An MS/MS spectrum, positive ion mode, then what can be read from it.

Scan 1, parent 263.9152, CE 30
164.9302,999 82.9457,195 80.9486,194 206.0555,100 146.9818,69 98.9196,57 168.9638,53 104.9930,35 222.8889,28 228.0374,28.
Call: Likely inorganic or metal-containing ion. The spectrum may be mixed. RT 15 s.

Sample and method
Species: Homo sapiens
Instrument: Thermo Q Exactive Orbitrap
Strain: A375
Extract: methanol
Method: positive ion mode, C18 reversed phase
Material: melanoma cells
Run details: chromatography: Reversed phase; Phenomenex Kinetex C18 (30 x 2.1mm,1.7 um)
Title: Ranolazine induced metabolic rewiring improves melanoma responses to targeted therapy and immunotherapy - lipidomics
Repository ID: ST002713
